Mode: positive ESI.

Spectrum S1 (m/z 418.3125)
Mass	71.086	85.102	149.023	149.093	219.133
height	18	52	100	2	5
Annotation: Small ions: 85.102 C6H13+, 71.086 C5H11+. Elutes at 322 s.

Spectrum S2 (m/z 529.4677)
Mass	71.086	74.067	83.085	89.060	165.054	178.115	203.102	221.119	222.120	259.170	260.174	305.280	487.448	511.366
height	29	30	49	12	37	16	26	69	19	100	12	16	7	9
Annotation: [M+H]+ of C35H60O3; a weak lead is CCCCCCCCCCCCCCCCCCOC(=O)C=Cc1cc(C(C)(C)C)c(O)c(C(C)(C)C)c1 or something close to it. Elutes at 422 s.
Ranked candidates for C35H60O3 [M+H]+: CCCCCCCCCCCCCCCCCCOC(=O)C=Cc1cc(C(C)(C)C)c(O)c(C(C)(C)C)c1, p=69%; something else, p=31%
Fragment ions: 487.448 C33H59O2+ (loss of C2H2O); 259.170 C17H23O2+; 165.054 C9H9O3+; 83.085 C6H11+; 71.086 C5H11+

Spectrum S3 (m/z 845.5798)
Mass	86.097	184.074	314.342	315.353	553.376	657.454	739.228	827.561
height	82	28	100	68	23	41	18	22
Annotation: Ion formula probably C45H83NO11P+. What was isolated is the M+1 isotope of that ion. Elutes at 349 s.

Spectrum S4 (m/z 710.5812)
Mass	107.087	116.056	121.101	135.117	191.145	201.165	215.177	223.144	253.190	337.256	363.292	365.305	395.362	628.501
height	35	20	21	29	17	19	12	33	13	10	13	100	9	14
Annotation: Ion formula probably C45H76NO5+. Elutes at 403 s.
Fragment ions: 365.305 C23H41O3+; 363.292 C26H37N+•; 135.117 C10H15+; 121.101 C9H13+

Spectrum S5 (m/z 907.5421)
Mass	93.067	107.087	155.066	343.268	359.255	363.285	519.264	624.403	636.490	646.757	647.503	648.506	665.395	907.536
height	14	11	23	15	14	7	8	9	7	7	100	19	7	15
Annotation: Probably PI 40:8, C49H79O13P, as [M+H]+. Elutes at 317 s.

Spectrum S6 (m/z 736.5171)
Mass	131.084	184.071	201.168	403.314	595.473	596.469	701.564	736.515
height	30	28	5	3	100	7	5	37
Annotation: Ion C38H75NO10P+, likely [M+H]+ of C38H74NO10P; structure open. Likely class: Glycerophospholipids. This scan alone may not settle the call. Elutes at 347 s.

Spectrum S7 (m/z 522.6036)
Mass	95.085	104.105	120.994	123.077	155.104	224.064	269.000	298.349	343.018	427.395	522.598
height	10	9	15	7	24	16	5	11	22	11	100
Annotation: Ion formula probably C36H76N+. This scan alone may not settle the call. Elutes at 331 s.

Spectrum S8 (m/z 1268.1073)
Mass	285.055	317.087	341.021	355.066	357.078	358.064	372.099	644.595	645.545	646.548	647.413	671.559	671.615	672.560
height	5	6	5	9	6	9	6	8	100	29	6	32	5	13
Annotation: Ion formula probably C78H148NaO10+. This ion alone may not settle the call. Some main peaks are unassigned, so the spectrum may be mixed. Elutes at 430 s.

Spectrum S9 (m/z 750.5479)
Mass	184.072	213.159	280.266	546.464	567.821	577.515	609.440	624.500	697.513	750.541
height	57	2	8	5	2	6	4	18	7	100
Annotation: Ion formula probably C43H77NO7P+. Elutes at 350 s.
Fragment ions: 750.541 precursor; 697.513 C40H74O7P+ (loss of C3H3N); 577.515 C37H69O4+ (loss of C6H8NO3P); 546.464 C31H65NO4P+; 184.072 C5H15NO4P+

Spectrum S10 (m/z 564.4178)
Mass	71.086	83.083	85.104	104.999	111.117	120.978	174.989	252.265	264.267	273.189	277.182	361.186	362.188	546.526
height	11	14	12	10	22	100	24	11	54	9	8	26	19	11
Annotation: Ion formula probably C30H62NO4S2+. This ion alone may not settle the call. Elutes at 405 s.
Fragment ions: 277.182 C14H29O3S+; 273.189 C15H29O2S+; 264.267 C18H34N+; 174.989 C6H7O2S2+; 120.978 C3H5OS2+; 111.117 C8H15+; 104.999 C3H5O2S+; 71.086 C5H11+

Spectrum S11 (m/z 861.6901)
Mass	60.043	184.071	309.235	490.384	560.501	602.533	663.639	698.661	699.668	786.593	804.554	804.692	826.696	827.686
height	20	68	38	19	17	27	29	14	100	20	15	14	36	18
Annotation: A weak lead: SM 44:3;O2, C49H95N2O6P, [M+Na]+. This ion alone may not settle the call. Elutes at 427 s.

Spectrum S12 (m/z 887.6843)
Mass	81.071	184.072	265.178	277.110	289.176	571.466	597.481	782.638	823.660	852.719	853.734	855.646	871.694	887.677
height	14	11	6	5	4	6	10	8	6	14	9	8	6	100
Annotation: Precursor loses CH4O to 855.646, CH2O2 + H2O to 823.660. Small ions: 81.071 C6H9+. Elutes at 425 s.

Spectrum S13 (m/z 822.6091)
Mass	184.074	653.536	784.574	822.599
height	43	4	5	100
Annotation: Ion C47H85NO8P+, likely [M+H]+ of C47H84NO8P; structure open. Likely class: Glycerophospholipids. Elutes at 394 s.

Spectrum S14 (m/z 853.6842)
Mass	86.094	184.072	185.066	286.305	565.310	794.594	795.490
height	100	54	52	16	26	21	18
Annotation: Ion formula probably C49H94N2O7P+. Elutes at 412 s.

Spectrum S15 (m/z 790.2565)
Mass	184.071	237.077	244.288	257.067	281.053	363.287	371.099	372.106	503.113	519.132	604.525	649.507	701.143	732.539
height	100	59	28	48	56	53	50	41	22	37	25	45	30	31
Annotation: Reads as siloxane background ion. This scan alone may not settle the call. Elutes at 357 s.

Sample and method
MS platform: 6560 Q-TOF LC/MS
Study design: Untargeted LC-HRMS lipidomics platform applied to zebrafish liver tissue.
Run type: pooled QC
Data set: Lipidomics of zebrafish liver tissues
Accession: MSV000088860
